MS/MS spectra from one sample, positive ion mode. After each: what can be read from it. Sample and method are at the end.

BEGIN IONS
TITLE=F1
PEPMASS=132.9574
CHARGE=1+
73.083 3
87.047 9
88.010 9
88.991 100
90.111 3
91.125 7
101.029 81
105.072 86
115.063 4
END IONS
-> Reads as inorganic or metal-containing ion. This scan alone may not settle the call. It comes off at 10.6 min.

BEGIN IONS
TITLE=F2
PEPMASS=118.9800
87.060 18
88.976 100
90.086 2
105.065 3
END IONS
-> Reads as inorganic or metal-containing ion. This scan alone may not settle the call. It comes off at 10.6 min.

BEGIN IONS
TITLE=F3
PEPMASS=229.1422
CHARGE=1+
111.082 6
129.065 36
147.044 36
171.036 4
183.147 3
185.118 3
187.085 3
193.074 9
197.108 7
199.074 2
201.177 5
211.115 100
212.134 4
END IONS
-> Best ion formula, uncertain: C12H21O4+. This scan alone may not settle the call. Much of the strong signal is not assigned to this ion. It comes off at 10.6 min.

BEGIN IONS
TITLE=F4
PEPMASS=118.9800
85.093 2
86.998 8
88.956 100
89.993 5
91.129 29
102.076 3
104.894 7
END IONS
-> Reads as inorganic or metal-containing ion. This scan alone may not settle the call. It comes off at 10.6 min.

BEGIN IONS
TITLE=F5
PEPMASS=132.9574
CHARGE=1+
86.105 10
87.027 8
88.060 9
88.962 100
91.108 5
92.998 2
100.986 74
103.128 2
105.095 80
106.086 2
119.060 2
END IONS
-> Reads as inorganic or metal-containing ion. This scan alone may not settle the call. It comes off at 10.6 min.

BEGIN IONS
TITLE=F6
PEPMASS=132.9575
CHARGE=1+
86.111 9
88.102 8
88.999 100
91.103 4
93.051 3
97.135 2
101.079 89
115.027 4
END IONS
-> Reads as inorganic or metal-containing ion. This scan alone may not settle the call. It comes off at 10.6 min.

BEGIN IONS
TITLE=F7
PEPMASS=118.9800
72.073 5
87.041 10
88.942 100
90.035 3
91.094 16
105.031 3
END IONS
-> Reads as inorganic or metal-containing ion. This scan alone may not settle the call. It comes off at 10.6 min.

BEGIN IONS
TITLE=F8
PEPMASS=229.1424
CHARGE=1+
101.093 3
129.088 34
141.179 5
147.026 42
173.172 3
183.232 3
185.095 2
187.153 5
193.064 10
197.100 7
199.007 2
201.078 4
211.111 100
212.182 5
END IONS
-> Best ion formula, uncertain: C12H21O4+. This scan alone may not settle the call. Much of the strong signal is not assigned to this ion. It comes off at 10.7 min.

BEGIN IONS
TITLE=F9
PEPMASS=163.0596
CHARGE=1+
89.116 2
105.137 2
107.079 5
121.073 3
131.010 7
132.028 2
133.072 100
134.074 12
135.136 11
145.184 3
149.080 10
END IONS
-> Best ion formula, uncertain: C6H11O5+. This scan alone may not settle the call. Much of the strong signal is not assigned to this ion. It comes off at 10.7 min.

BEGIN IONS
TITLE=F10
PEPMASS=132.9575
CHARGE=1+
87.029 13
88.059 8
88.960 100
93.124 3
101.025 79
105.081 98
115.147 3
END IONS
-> Reads as inorganic or metal-containing ion. This scan alone may not settle the call. It comes off at 10.7 min.

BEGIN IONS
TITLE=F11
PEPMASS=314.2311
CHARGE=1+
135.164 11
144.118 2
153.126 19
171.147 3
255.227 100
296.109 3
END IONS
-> Best ion formula, uncertain: C17H32NO4+. This scan alone may not settle the call. Much of the strong signal is not assigned to this ion. It comes off at 10.7 min.

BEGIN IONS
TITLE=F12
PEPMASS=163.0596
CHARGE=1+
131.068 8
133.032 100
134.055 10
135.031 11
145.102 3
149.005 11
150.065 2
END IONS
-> Best ion formula, uncertain: C6H11O5+. This scan alone may not settle the call. Much of the strong signal is not assigned to this ion. It comes off at 10.7 min.

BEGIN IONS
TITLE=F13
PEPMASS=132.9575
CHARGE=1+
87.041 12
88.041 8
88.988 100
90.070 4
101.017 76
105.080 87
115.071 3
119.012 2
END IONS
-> Reads as inorganic or metal-containing ion. This scan alone may not settle the call. It comes off at 10.7 min.

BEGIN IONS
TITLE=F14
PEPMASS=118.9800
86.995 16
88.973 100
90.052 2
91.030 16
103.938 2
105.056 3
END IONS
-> Reads as inorganic or metal-containing ion. This scan alone may not settle the call. It comes off at 10.7 min.

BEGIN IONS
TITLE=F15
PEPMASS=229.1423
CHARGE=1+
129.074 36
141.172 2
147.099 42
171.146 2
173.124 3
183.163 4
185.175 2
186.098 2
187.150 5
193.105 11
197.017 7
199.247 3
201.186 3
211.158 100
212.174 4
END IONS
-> Best ion formula, uncertain: C12H21O4+. This scan alone may not settle the call. Much of the strong signal is not assigned to this ion. It comes off at 10.7 min.

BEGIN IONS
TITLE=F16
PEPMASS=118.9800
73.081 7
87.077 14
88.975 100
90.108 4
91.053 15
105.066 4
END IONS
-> Reads as inorganic or metal-containing ion. It comes off at 10.7 min.

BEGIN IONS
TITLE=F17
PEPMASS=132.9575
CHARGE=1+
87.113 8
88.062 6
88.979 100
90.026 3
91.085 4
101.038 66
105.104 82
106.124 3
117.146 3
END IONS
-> Reads as inorganic or metal-containing ion. This scan alone may not settle the call. It comes off at 10.7 min.

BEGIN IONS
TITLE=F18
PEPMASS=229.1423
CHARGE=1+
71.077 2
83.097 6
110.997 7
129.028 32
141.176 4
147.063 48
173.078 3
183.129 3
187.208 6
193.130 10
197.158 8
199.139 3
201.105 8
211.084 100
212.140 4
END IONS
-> Best ion formula, uncertain: C12H21O4+. This scan alone may not settle the call. Much of the strong signal is not assigned to this ion. It comes off at 10.7 min.

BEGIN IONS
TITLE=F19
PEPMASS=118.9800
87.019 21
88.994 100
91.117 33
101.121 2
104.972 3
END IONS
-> Reads as inorganic or metal-containing ion. This scan alone may not settle the call. It comes off at 10.7 min.

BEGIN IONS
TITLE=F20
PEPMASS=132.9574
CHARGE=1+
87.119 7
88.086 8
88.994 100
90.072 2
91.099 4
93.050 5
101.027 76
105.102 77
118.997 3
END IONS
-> Reads as inorganic or metal-containing ion. This scan alone may not settle the call. It comes off at 10.7 min.

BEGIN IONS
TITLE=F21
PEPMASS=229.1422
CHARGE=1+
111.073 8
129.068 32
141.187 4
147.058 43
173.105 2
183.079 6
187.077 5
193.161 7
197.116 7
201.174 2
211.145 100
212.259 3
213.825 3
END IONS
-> The ion is C12H21O4+. This scan alone may not settle the call. Much of the strong signal is not assigned to this ion. It comes off at 10.7 min.

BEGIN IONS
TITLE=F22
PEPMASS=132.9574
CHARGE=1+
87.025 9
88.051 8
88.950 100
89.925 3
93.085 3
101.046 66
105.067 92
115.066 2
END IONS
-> Reads as inorganic or metal-containing ion. This scan alone may not settle the call. It comes off at 10.7 min.

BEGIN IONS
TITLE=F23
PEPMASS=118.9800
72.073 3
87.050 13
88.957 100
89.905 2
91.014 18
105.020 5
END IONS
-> Reads as inorganic or metal-containing ion. It comes off at 10.7 min.

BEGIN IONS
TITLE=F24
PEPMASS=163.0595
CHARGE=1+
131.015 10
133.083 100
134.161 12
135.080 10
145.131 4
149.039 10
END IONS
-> Best ion formula, uncertain: C6H11O5+. This scan alone may not settle the call. Much of the strong signal is not assigned to this ion. It comes off at 10.7 min.

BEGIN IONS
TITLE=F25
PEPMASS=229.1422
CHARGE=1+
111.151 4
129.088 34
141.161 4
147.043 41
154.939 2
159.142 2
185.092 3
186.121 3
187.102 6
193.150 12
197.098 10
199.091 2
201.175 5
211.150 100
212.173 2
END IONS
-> Best ion formula, uncertain: C12H21O4+. This scan alone may not settle the call. Much of the strong signal is not assigned to this ion. It comes off at 10.7 min.

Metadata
Organism or sample type: Homo sapiens
Acquired on: LTQ Orbitrap Velos (Thermo Scientific)
Run details: material: maternal plasma
Project: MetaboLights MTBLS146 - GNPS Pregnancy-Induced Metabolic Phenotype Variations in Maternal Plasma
